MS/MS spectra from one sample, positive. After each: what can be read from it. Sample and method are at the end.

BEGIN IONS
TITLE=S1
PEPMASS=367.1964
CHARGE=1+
87.044 100 C4H7O2+
89.060 90 C4H9O2+
111.044 64 C6H7O2+
99.044 58 C5H7O2+
367.198 40 C16H31O9+ precursor
133.086 39 C6H13O3+
131.070 29 C6H11O3+
83.049 29 C5H7O+
155.070 28 C8H11O3+
125.060 14 C7H9O2+
END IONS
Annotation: Ion C16H31O9+, likely [M+H]+ of C16H30O9; structure open. Estimated probability 0.76. Retention 189 s.
Chance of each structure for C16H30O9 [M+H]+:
  OCCOCCOCCOC=COC=COCCOCCOCCO (0.40)
  OCCOCCOCCOC1COC2C(OCCOCCO)COC12 (in silico) (0.06)
  something else (0.54)

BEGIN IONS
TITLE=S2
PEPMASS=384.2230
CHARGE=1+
367.197 100 C16H31O9+ loss of NH3
87.044 76 C4H7O2+
89.060 49 C4H9O2+
133.086 37 C6H13O3+
111.044 33 C6H7O2+
99.044 24 C5H7O2+
155.070 19 C8H11O3+
173.081 13 C8H13O4+
125.060 10 C7H9O2+
151.096 6 C6H15O4+
END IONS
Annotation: Ion C16H34NO9+, likely [M+NH4]+ of C16H30O9; structure open. Estimated probability 0.79. Retention 190 s.
Chance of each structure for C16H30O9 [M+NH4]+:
  OCCOCCOCCOC=COC=COCCOCCOCCO (0.26)
  something else (0.74)

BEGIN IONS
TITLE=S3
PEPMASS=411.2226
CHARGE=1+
89.060 100 C4H9O2+
87.044 75 C4H7O2+
111.044 55 C6H7O2+
133.086 52 C6H13O3+
99.044 46 C5H7O2+
155.070 31 C8H11O3+
83.049 24 C5H7O+
411.224 22 C18H35O10+ precursor
131.070 12 C6H11O3+
125.060 12 C7H9O2+
END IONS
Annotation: Ion C18H35O10+, likely [M+H]+ of C18H34O10; structure open. Estimated probability 0.88. Retention 208 s.
Chance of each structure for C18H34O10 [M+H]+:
  OCCOCCOCCOC1COC2C(OCCOCCOCCO)COC12 (in silico) (0.10)
  something else (0.90)

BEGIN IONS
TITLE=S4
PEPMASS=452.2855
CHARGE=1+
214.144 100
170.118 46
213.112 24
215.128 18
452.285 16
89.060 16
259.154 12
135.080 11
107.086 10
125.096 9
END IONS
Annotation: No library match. Candidate ion formulas, none certain: C21H42NO9+ (93% of fragment height). Assuming C21H42NO9+: peaks explained: 259.154 C13H23O5+, 215.128 C11H19O4+, 214.144 C11H20NO3+, 213.112 C11H17O4+, 170.118 C9H16NO2+, 135.080 C9H11O+, 125.096 C8H13O+, 107.086 C8H11+, 89.060 C4H9O2+. Retention 329 s.

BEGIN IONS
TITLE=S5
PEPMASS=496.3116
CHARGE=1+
214.144 100 C11H20NO3+
170.118 44 C9H16NO2+
215.128 31 C11H19O4+
259.154 18 C13H23O5+
89.060 18 C4H9O2+
496.313 14 C23H46NO10+ precursor
133.086 12 C6H13O3+
303.181 10 C15H27O6+ loss of C8H19NO4
125.096 10 C8H13O+
97.101 9 C7H13+
END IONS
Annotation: Ion C23H46NO10+, likely [M+H]+ of C23H45NO10; structure open. Estimated probability 0.81. Retention 337 s.
Chance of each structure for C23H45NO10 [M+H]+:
  NC(=O)CCCCCCCC(=O)OCCOCCOCCOCCOCCOCCOCCO (in silico) (0.13)
  something else (0.87)

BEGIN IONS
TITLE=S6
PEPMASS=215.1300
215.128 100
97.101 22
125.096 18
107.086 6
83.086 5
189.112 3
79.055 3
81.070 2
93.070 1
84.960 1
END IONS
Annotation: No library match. No formula scored well. Low-mass fragments fit 107.086 C8H11+, 97.101 C7H13+, 93.070 C7H9+, 83.086 C6H11+, 81.070 C6H9+, 79.055 C6H7+. Retention 385 s.

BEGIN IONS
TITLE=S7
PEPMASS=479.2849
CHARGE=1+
215.128 100 C11H19O4+
259.154 32 C13H23O5+
303.179 15
197.118 13 C11H17O3+
89.060 13 C4H9O2+
97.101 12 C7H13+
99.044 11 C5H7O2+
125.096 10 C8H13O+
133.086 3
270.089 3
END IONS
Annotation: Ion C23H43O10+, likely [M+H]+ of C23H42O10; structure open. Estimated probability 0.88. Retention 393 s.
Chance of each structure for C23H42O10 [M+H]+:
  O=C1CCCCCCCC(=O)OCCOCCOCCOCCOCCOCCOCCO1 (in silico) (0.22)
  something else (0.78)

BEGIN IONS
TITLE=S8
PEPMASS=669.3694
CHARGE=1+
215.128 100 C11H19O4+
89.060 15 C4H9O2+
259.154 13 C13H23O5+
303.181 12 C15H27O6+
99.044 11 C5H7O2+
87.044 9 C4H7O2+
125.097 7 C8H13O+
111.045 6 C6H7O2+
97.101 4 C7H13+
133.086 4 C6H13O3+
END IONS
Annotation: Tentative composition C31H57O15+. This ion alone may not settle the call. Estimated probability 0.80. Retention 404 s.

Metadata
Source given for the study: environmental samples
Instrument: Q Exactive
Method: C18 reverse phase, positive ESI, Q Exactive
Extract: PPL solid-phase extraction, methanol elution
Material: seawater dissolved organic matter
Title: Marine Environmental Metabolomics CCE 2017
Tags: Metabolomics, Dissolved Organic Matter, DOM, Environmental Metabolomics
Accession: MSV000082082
